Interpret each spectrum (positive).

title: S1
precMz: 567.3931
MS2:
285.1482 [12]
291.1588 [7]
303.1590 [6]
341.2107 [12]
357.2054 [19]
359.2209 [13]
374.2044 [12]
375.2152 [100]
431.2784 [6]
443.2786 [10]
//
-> Ion formula probably C36H53O5+. The selected precursor is its M+2 isotope peak. Elutes at 9.5 min.

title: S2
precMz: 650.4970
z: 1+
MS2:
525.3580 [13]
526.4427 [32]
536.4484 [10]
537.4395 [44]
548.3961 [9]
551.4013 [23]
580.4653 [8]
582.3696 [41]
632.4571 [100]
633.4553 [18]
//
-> Ion formula probably C38H68NO7+. Elutes at 9.8 min.

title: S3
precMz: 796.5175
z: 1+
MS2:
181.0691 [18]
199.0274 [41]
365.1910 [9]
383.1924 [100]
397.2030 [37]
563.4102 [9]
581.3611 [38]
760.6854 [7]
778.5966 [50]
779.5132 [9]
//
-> Ion formula C43H74NO12+; adduct and structure open. A better scan would help confirm this. Elutes at 10.3 min.

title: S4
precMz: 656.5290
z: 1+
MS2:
97.1006 [8] <C7H13+>
111.1164 [6] <C8H15+>
117.0906 [10] <C6H13O2+>
132.1016 [19]
133.0855 [100]
177.1115 [26]
//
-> Tentatively CCCCCCCCCCCCCCCCOCCOCCOCCOCCOCCOCCOCCOCCOCCO or a related isomer (C34H70O10, [M+NH4]+). Elutes at 10.5 min.
Ranked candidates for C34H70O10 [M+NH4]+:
CCCCCCCCCCCCCCCCOCCOCCOCCOCCOCCOCCOCCOCCOCCO 0.62
other 0.38

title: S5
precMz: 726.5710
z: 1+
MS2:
95.0850 [13] <C7H11+>
97.1006 [26] <C7H13+>
109.1008 [11] <C8H13+>
111.1164 [17] <C8H15+>
117.0906 [9] <C6H13O2+>
123.1165 [7] <C9H15+>
125.1320 [6] <C9H17+>
131.0698 [5] <C6H11O3+>
133.0856 [100]
177.1117 [28]
//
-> C38H80NO11+; most likely C38H76O11 as [M+NH4]+. No structure assigned. Elutes at 10.5 min.
Ranked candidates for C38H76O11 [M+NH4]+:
CCCCCCCCC=CCCCCCCCCOCCOCCOCCOCCOCCOCCOCCOCCOCCOCCO 0.47
CCCCCCCCC=CCCCCCCCCC(O)COCCOCCOCCOCCOCCOCCOCCOCCOCCO (in silico) 0.03
other 0.50

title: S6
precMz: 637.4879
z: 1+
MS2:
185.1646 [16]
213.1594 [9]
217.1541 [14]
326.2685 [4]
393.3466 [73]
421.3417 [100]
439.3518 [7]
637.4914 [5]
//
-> Candidate ion formulas, none certain: C35H65N4O6+ 0.10. Elutes at 10.8 min.

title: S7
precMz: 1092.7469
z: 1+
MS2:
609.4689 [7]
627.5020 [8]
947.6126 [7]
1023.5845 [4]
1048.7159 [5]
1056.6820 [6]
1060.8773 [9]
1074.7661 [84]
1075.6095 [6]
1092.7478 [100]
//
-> Ion formula probably C53H98N13O11+. Elutes at 10.9 min.

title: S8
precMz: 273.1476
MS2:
217.0856 [48] <C13H13O3+ (loss of C4H8)>
273.1478 [100] <precursor>
//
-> Ion formula probably C17H21O3+. Elutes at 11.0 min.

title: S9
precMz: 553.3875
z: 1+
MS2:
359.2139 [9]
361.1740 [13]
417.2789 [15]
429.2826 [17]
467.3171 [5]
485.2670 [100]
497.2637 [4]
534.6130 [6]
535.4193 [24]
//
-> Ion formula C35H53O5+; adduct and structure open. A better scan would help confirm this. Some main peaks are unassigned, so the spectrum may be mixed. Elutes at 11.2 min.

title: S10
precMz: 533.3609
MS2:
275.1272 [43] <C16H19O4+>
277.1426 [37] <C16H21O4+>
339.1945 [34] <C22H27O3+>
341.1738 [100] <C21H25O4+>
343.1897 [12] <C21H27O4+>
397.2364 [51] <C25H33O4+>
409.2360 [36] <C26H33O4+>
447.2888 [10] <C30H39O3+ (loss of C5H10O)>
465.2988 [84] <C30H41O4+ (loss of C5H8)>
533.3597 [22] <precursor>
//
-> Ion formula probably C35H49O4+. Elutes at 11.5 min.

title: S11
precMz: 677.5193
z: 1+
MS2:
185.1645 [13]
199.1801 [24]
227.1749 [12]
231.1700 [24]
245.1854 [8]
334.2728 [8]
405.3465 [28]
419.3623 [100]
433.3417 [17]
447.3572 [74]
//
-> Candidate ion formulas, none certain: C38H69N4O6+ 0.16; C36H74N2O7P+ 0.15. Elutes at 11.5 min.

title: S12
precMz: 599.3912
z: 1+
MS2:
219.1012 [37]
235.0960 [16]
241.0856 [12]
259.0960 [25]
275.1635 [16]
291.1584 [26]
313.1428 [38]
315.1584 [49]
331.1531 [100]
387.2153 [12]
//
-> Candidate ion formulas, none certain: C36H55O7+ 0.75. The first would be C36H54O7 as [M+H]+. Under C36H55O7+: fragments: 387.2153 C23H31O5+, 331.1531 C19H23O5+, 315.1584 C19H23O4+, 313.1428 C19H21O4+, 291.1584 C17H23O4+, 275.1635 C17H23O3+, 259.0960 C15H15O4+, 241.0856 C15H13O3+, 235.0960 C13H15O4+, 219.1012 C13H15O3+. Elutes at 11.6 min.

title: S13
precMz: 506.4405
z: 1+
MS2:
95.0851 [12] <C7H11+>
97.1007 [28] <C7H13+>
109.1007 [12] <C8H13+>
111.1164 [15] <C8H15+>
123.1166 [9] <C9H15+>
133.0857 [100]
151.0960 [9] <C6H15O4+>
177.1117 [21]
239.1486 [27] <C10H23O6+>
393.3465 [9]
//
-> Tentatively CCCCCCCCC=CCCCCCCCCOCCOCCOCCOCCOCCO or a related isomer (C28H56O6, [M+NH4]+). Elutes at 11.7 min.
Ranked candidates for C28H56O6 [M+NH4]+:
CCCCCCCCC=CCCCCCCCCOCCOCCOCCOCCOCCO 0.65
other 0.35

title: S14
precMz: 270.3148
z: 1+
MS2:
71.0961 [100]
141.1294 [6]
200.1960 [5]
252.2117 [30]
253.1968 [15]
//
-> Ion formula probably C18H40N+. Some main peaks are unassigned, so the spectrum may be mixed. Elutes at 11.8 min.

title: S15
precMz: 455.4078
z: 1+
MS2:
95.0851 [17] <C7H11+>
97.1007 [21] <C7H13+>
102.0545 [16]
109.1009 [14] <C8H13+>
121.1009 [10] <C9H13+>
135.1166 [14] <C10H15+>
149.1322 [13] <C11H17+>
363.3614 [20] <C25H47O+ (loss of C3H8O3)>
437.3980 [13] <C28H53O3+ (loss of H2O)>
455.4091 [100] <precursor>
//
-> C28H55O4+; most likely C28H54O4 as [M+H]+. No structure assigned. Elutes at 11.8 min.

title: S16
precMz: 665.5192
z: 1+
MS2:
245.1263 [16]
358.2292 [10] <C26H30O+•>
421.3534 [8] <C24H45N4O2+>
534.4570 [14]
551.7615 [10]
552.4277 [100] <C35H56N2O3+•>
553.2977 [4]
608.5883 [6]
609.4348 [20]
647.4641 [7]
//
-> C37H69N4O6+; most likely C37H68N4O6 as [M+H]+. No structure assigned. A better scan would help confirm this. Elutes at 11.9 min.

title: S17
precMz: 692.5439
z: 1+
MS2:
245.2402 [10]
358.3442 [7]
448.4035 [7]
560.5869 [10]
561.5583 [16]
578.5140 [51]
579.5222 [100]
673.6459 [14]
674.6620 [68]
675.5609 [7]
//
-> Reads as inorganic or metal-containing ion. Elutes at 12.0 min.

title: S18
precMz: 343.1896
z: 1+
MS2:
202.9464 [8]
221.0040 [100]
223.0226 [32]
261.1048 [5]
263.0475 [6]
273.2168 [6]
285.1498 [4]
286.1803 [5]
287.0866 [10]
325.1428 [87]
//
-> Ion formula C21H27O4+; adduct and structure open. A better scan would help confirm this. Some main peaks are unassigned, so the spectrum may be mixed. Elutes at 12.0 min.

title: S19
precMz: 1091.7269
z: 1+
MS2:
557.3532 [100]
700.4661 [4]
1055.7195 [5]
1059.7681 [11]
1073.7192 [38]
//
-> Ion formula probably C70H100NaO8+. This ion alone may not settle the call. Elutes at 12.0 min.

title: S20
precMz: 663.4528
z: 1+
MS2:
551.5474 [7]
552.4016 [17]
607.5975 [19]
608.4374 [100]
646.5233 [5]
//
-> Ion formula C42H64O4P+; adduct and structure open. A better scan would help confirm this. Elutes at 12.1 min.

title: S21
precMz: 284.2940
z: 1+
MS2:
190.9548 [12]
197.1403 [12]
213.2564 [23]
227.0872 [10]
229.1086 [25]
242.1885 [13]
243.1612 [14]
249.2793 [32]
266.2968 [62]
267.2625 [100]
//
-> Ion formula probably C18H38NO+. Some main peaks are unassigned, so the spectrum may be mixed. Elutes at 12.1 min.

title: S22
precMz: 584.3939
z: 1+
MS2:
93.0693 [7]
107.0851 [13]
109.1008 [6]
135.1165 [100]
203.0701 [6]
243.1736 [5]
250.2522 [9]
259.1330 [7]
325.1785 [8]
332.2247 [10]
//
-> Low-mass fragments fit 135.1165 C10H15+, 109.1008 C8H13+, 107.0851 C8H11+, 93.0693 C7H9+. Elutes at 12.2 min.

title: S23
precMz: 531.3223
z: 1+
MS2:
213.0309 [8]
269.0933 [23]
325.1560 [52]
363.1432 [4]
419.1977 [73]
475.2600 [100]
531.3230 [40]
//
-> Neutral losses: C4H8 to 475.2600. Candidate ion formulas, none certain: C31H48O5P+ 0.36. Elutes at 12.3 min.

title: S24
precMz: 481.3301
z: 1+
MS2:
235.0962 [16] <C13H15O4+>
285.1480 [9] <C18H21O3+>
291.1586 [58] <C17H23O4+>
341.2106 [29] <C22H29O3+>
357.2054 [100] <C22H29O4+>
407.2575 [5] <C27H35O3+ (loss of C4H10O)>
413.2679 [25] <C26H37O4+ (loss of C5H8)>
425.2678 [34] <C27H37O4+ (loss of C4H8)>
463.3581 [6]
481.3301 [69] <precursor>
//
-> Ion formula probably C31H45O4+. Elutes at 12.4 min.

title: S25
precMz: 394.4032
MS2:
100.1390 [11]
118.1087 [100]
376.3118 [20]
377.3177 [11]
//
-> Ion formula probably C26H52NO+. A better scan would help confirm this. Some main peaks are unassigned, so the spectrum may be mixed. Elutes at 12.5 min.

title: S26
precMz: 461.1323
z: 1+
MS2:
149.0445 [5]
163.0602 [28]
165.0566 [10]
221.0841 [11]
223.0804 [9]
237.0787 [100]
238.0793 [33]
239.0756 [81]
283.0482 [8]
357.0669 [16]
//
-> Candidate ion formulas, none certain: C17H25N4O9S+ 0.11. Elutes at 12.6 min.

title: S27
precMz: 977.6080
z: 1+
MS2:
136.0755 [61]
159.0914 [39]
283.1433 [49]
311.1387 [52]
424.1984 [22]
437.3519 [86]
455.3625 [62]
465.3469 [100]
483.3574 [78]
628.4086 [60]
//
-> Low-mass fragments fit 159.0914 C10H11N2+, 136.0755 C8H10NO+. Commonly read as 159.0914 (tryptophan immonium), 136.0755 (tyrosine immonium), though other structures fit. Elutes at 12.6 min.

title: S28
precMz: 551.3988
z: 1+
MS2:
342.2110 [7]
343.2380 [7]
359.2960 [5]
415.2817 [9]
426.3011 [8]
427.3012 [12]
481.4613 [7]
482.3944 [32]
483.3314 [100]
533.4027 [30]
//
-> Ion formula probably C36H53O4+. The selected precursor is its M+2 isotope peak. Elutes at 12.9 min.

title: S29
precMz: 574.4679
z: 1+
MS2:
137.0595 [16] <C8H9O2+>
142.0859 [16] <C7H12NO2+>
154.0860 [55] <C8H12NO2+>
172.0965 [46] <C8H14NO3+>
190.1069 [29] <C8H16NO4+>
334.2405 [64]
350.2356 [15]
352.2508 [47]
538.4459 [65] <C32H60NO5+ (loss of 2 H2O)>
556.4556 [100] <C32H62NO6+ (loss of H2O)>
//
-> Ion formula probably C32H64NO7+. Elutes at 12.9 min.

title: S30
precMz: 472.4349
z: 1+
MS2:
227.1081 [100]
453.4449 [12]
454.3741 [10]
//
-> Ion formula C28H58NO4+; adduct and structure open. A better scan would help confirm this. Elutes at 13.0 min.

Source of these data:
Source given for the study: soil microbial community
Acquired on: LTQ Orbitrap Velos Pro
Preparation in this study: Soil extracted with MPLEx (chloroform/methanol/water); lipid layer analysed by reversed-phase LC-MS/MS (CSH C18, 34 min gradient) on an LTQ Orbitrap Velos Pro, positive mode, HCD and CID.
Material: arid grassland soil
Treatment: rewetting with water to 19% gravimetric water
Time: 90 min after wet-up
Method: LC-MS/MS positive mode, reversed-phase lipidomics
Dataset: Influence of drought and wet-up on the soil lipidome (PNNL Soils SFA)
Keywords: soil lipidomics, drought, wet-up
